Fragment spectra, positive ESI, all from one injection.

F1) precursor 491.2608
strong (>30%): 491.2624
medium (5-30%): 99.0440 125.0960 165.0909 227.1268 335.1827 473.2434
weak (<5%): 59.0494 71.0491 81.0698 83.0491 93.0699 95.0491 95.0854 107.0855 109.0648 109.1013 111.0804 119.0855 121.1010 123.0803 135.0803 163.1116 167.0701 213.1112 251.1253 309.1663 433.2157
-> Ion C25H40NaO8+, likely [M+Na]+ of C25H40O8; structure open. Confidence 0.78. It comes off at 4.7 min.
Peak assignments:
59.0494: C3H7O+
71.0491: C4H7O+
81.0698: C6H9+
83.0491: C5H7O+
93.0699: C7H9+
95.0491: C6H7O+
95.0854: C7H11+
99.0440: C5H7O2+
107.0855: C8H11+
109.0648: C7H9O+
109.1013: C8H13+
111.0804: C7H11O+
119.0855: C9H11+
135.0803: C9H11O+
163.1116: C11H15O+
165.0909: C10H13O2+
167.0701: C9H11O3+
213.1112: C11H17O4+
227.1268: C12H19O4+
251.1253: C12H20NaO4+
309.1663: C15H26NaO5+ loss of C10H14O3
335.1827: C17H28NaO5+ loss of C8H12O3
491.2624: C25H40NaO8+ precursor

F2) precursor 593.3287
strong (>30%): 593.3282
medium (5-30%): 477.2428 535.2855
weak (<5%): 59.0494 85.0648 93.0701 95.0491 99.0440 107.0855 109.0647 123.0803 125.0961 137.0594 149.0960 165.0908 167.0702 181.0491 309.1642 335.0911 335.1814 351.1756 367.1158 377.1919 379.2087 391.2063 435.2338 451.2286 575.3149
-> Ion C30H50NaO10+, likely [M+Na]+ of C30H50O10; structure open. This scan alone may not settle the call. Confidence 0.78. It comes off at 4.7 min.
Peak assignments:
59.0494: C3H7O+
85.0648: C5H9O+
93.0701: C7H9+
95.0491: C6H7O+
99.0440: C5H7O2+
107.0855: C8H11+
109.0647: C7H9O+
137.0594: C8H9O2+
149.0960: C10H13O+
165.0908: C10H13O2+
167.0702: C9H11O3+
181.0491: C9H9O4+
309.1642: C24H21+
377.1919: C19H30NaO6+
379.2087: C19H32NaO6+
435.2338: C22H36NaO7+ loss of C8H14O3
451.2286: C22H36NaO8+ loss of C8H14O2
535.2855: C27H44NaO9+ loss of C3H6O
593.3282: C30H50NaO10+ precursor

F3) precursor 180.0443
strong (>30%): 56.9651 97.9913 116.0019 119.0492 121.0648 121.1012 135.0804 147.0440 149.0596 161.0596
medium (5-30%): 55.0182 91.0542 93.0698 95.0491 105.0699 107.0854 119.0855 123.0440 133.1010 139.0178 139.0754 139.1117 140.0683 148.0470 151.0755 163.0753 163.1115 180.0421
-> Likely calcium adduct ion: CaC6H10N3O+. Confidence 0.69. It comes off at 4.7 min.

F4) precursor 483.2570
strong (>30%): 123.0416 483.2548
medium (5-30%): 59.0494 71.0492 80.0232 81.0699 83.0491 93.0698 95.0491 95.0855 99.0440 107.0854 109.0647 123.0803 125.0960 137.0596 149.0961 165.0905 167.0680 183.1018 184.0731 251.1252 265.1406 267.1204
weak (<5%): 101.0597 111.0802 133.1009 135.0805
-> Tentative composition C23H40NaO9+. Confidence 0.59. It comes off at 4.7 min.
Peak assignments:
59.0494: C3H7O+
71.0492: C4H7O+
81.0699: C6H9+
83.0491: C5H7O+
93.0698: C7H9+
95.0491: C6H7O+
95.0855: C7H11+
99.0440: C5H7O2+
101.0597: C5H9O2+
107.0854: C8H11+
109.0647: C7H9O+
111.0802: C7H11O+
123.0416: C5H8NaO2+
133.1009: C10H13+
135.0805: C9H11O+
137.0596: C8H9O2+
149.0961: C10H13O+
165.0905: C10H13O2+
167.0680: C7H12NaO3+
183.1018: C10H15O3+
251.1252: C12H20NaO4+
265.1406: C13H22NaO4+
267.1204: C12H20NaO5+
483.2548: C23H40NaO9+ precursor

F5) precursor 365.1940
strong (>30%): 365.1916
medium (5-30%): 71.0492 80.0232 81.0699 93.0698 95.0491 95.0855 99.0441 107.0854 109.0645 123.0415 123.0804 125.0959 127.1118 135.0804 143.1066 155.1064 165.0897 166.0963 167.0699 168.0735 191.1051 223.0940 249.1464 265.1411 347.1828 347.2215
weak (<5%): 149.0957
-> Tentative composition C18H30NaO6+. This scan alone may not settle the call. Confidence 0.79. It comes off at 4.7 min.
Peak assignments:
71.0492: C4H7O+
81.0699: C6H9+
93.0698: C7H9+
95.0491: C6H7O+
95.0855: C7H11+
99.0441: C5H7O2+
107.0854: C8H11+
109.0645: C7H9O+
123.0415: C5H8NaO2+
127.1118: C8H15O+
135.0804: C9H11O+
143.1066: C8H15O2+
149.0957: C10H13O+
155.1064: C9H15O2+
167.0699: C9H11O3+ loss of C9H19NaO3
191.1051: C10H16NaO2+ loss of C8H14O4
223.0940: C10H16NaO4+ loss of C8H14O2
249.1464: C13H22NaO3+ loss of C5H8O3
265.1411: C13H22NaO4+ loss of C5H8O2
347.1828: C18H28NaO5+ loss of H2O
365.1916: C18H30NaO6+ precursor

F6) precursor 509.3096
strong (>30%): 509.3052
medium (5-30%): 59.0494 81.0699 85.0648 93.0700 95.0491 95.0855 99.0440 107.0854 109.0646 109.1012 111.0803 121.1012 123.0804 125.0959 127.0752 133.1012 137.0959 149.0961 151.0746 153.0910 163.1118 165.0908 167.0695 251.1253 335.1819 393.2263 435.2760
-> Fragments with one fitting formula: 163.1118 C11H15O+, 153.0910 C9H13O2+, 149.0961 C10H13O+, 137.0959 C9H13O+, 133.1012 C10H13+, 127.0752 C7H11O2+, 111.0803 C7H11O+, 109.1012 C8H13+, 109.0646 C7H9O+, 107.0854 C8H11+, 99.0440 C5H7O2+, 95.0855 C7H11+, 95.0491 C6H7O+, 93.0700 C7H9+, 85.0648 C5H9O+, 81.0699 C6H9+, 59.0494 C3H7O+. It comes off at 4.7 min.

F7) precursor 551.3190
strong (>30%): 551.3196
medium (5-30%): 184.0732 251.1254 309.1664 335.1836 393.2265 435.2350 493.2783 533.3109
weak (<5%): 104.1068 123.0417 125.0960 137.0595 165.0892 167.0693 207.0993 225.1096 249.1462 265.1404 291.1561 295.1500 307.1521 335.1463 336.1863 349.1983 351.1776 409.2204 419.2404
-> Fragments with one fitting formula: 104.1068 C5H14NO+. It comes off at 4.7 min.

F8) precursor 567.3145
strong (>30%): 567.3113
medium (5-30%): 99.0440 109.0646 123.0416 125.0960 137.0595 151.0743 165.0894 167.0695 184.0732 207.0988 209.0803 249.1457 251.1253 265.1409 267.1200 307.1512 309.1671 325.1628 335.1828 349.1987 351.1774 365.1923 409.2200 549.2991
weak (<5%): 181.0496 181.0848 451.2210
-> Tentative composition C28H48NaO10+. Confidence 0.59. It comes off at 4.7 min.
Peak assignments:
99.0440: C5H7O2+
109.0646: C7H9O+
123.0416: C5H8NaO2+
137.0595: C8H9O2+
151.0743: C9H11O2+
165.0894: C8H14NaO2+
167.0695: C9H11O3+
181.0496: C9H9O4+
184.0732: C9H12O4+•
207.0988: C10H16NaO3+
209.0803: C11H13O4+
249.1457: C13H22NaO3+
251.1253: C12H20NaO4+
265.1409: C13H22NaO4+
267.1200: C12H20NaO5+
307.1512: C15H24NaO5+
309.1671: C15H26NaO5+
325.1628: C15H26NaO6+
335.1828: C17H28NaO5+
349.1987: C18H30NaO5+
351.1774: C17H28NaO6+
365.1923: C18H30NaO6+
409.2200: C20H34NaO7+ loss of C8H14O3
567.3113: C28H48NaO10+ precursor

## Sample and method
Mass spectrometer: Q Exactive
Study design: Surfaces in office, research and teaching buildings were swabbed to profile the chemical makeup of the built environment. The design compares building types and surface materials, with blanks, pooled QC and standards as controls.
Method: C18 positive ESI Q Exactive Plus
Run type: blank
Dataset: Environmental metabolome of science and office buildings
Tags: built environment
Accession: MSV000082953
